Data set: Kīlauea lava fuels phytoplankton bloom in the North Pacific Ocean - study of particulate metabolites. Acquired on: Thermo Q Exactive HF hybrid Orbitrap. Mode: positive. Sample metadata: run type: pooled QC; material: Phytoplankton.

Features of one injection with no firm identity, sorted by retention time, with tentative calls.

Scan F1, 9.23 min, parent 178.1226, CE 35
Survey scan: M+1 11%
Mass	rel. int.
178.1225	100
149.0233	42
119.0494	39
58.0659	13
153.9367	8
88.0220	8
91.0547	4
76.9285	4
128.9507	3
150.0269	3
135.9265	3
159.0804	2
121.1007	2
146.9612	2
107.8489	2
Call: Ion formula probably C11H16NO+.

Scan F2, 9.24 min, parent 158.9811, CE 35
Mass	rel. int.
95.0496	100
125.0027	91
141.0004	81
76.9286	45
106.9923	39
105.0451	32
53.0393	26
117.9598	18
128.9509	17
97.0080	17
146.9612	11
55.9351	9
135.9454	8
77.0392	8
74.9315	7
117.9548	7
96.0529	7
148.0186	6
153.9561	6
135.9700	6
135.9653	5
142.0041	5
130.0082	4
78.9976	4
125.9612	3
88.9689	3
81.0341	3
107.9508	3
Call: Unknown. The spectrum may be mixed.

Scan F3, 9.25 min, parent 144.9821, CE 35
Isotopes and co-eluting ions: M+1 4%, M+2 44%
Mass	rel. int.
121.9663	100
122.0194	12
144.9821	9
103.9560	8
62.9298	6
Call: Reads as inorganic or metal-containing ion.

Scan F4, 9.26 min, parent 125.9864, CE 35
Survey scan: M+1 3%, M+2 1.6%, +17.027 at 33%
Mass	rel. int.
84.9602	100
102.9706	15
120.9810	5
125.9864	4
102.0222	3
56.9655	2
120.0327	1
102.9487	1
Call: Probably not a sample metabolite as such: calcium adduct ion, CaC3H4NO2+.

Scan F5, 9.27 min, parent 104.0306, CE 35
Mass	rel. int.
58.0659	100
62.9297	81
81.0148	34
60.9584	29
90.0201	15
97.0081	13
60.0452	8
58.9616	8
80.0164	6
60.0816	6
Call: No annotation.

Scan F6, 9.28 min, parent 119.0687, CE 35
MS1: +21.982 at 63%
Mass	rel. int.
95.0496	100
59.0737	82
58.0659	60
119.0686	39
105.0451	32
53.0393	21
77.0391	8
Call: Composition C8H8N+; not identified further. The selected precursor is its M+1 isotope peak.

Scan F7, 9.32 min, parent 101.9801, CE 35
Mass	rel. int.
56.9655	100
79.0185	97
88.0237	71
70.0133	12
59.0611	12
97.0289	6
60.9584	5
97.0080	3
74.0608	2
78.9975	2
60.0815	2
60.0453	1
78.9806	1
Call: Unassigned. The spectrum may be mixed.

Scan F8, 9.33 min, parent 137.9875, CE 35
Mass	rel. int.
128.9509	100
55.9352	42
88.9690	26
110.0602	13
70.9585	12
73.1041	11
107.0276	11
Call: Reads as inorganic or metal-containing ion.

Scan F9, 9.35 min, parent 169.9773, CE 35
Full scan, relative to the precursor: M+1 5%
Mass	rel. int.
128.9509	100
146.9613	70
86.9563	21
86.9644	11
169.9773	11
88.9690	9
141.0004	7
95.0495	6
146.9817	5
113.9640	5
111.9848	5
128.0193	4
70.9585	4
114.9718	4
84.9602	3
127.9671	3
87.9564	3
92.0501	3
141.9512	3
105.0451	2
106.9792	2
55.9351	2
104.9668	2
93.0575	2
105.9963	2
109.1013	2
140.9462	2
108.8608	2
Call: Reads as inorganic or metal-containing ion.

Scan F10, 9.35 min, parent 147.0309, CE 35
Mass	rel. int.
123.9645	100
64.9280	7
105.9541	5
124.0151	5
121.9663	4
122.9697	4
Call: Reads as inorganic or metal-containing ion. The spectrum may be mixed.

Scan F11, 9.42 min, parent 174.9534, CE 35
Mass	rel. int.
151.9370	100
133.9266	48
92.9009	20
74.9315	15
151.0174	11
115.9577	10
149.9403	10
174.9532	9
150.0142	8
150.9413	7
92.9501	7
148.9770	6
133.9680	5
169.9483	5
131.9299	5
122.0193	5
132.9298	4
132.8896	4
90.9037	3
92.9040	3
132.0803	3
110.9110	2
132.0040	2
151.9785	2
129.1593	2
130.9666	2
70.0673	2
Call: Reads as inorganic or metal-containing ion.

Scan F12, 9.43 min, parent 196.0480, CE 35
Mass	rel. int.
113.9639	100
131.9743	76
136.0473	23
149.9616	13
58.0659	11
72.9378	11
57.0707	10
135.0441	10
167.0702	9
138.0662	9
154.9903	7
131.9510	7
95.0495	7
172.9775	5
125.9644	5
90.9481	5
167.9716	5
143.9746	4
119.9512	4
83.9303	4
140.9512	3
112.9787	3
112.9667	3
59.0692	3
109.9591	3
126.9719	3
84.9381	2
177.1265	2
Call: Reads as multiply charged ion. Another ion of the same compound would help confirm this. The spectrum may be mixed.

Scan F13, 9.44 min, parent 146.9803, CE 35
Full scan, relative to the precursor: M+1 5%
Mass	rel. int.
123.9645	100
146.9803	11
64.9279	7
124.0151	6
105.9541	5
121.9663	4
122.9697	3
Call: Reads as inorganic or metal-containing ion.

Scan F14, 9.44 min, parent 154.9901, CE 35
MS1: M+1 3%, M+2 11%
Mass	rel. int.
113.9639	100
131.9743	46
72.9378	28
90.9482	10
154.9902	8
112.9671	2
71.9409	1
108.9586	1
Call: Reads as inorganic or metal-containing ion.

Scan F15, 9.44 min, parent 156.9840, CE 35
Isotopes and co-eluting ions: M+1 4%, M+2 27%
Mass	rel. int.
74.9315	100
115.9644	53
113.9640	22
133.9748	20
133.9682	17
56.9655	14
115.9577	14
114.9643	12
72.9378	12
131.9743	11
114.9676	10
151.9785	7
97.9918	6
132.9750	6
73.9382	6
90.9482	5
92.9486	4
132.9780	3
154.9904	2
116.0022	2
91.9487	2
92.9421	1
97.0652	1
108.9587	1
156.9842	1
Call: Reads as inorganic or metal-containing ion.

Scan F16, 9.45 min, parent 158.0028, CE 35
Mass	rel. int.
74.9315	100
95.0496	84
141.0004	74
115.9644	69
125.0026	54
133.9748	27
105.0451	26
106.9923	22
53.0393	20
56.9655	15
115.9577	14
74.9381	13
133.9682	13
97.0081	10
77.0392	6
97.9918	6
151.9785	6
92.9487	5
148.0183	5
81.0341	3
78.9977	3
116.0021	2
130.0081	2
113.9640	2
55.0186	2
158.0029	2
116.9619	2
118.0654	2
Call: Unknown. The spectrum may be mixed.

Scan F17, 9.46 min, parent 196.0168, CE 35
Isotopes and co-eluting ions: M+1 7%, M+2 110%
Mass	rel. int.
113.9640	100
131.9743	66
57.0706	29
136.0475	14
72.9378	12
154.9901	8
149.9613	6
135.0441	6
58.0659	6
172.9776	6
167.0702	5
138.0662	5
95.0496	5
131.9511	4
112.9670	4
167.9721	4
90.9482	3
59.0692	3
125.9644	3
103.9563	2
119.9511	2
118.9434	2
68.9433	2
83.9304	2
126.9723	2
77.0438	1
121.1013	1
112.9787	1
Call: Reads as inorganic or metal-containing ion.

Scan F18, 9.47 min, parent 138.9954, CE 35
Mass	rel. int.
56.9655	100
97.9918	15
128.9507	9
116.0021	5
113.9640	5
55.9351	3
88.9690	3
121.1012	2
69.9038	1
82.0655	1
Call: Reads as inorganic or metal-containing ion. The spectrum may be mixed.

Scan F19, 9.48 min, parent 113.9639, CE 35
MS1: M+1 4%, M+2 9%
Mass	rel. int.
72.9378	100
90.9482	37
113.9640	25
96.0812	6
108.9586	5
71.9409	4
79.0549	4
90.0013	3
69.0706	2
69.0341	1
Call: Probably not a sample metabolite as such: iron adduct ion, FeC2H4NO+.
